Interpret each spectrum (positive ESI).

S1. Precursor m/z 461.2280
72.081 999 C4H10N+
89.108 485 C4H13N2+
84.081 453 C5H10N+
70.066 449 C4H8N+
86.096 355 C5H12N+
110.072 288
137.060 251 C8H9O2+
156.077 137
116.071 97 C5H10NO2+
136.062 94
355.123 90
461.230 89 C24H33N2O7+ precursor
218.940 78
102.055 69 C4H8NO2+
97.065 67 C6H9O+
327.124 66 C19H19O5+
64.969 61
233.871 60
Assignment: Ion formula probably C24H33N2O7+. Another ion of the same compound would help confirm this. Retention time: 3.1 min.

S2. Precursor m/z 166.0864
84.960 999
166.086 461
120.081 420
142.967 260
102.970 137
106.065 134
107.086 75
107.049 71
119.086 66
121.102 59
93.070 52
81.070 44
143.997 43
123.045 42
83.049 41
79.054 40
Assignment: The ion is C9H12NO2+. Some main peaks are unassigned, so the spectrum may be mixed. Retention time: 3.0 min.

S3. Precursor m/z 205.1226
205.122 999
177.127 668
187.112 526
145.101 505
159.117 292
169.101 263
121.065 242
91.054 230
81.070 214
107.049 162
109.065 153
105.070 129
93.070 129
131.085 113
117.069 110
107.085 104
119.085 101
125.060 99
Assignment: Precursor loses H2O to 187.112, CO to 177.127, CH2O2 to 159.117, C2H4O2 to 145.101. Fragments with one fitting formula: 159.117 C12H15+, 145.101 C11H13+, 131.085 C10H11+, 125.060 C7H9O2+, 121.065 C8H9O+, 119.085 C9H11+, 117.069 C9H9+, 109.065 C7H9O+, 107.085 C8H11+, 107.049 C7H7O+, 105.070 C8H9+, 93.070 C7H9+, 91.054 C7H7+, 81.070 C6H9+. Retention time: 3.1 min.

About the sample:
Sample origin: Mus musculus
Instrument: Q Exactive
Extract: methanol-water (1:1)
Time: necropsy
Latitude and longitude as deposited: 42.06 N, 87.67 W
Strain: C57BL/6N
Sleep: sleep deprivation
Material: stool
Method: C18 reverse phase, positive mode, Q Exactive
Treatment: MV
Study: ONR Primary - Stool
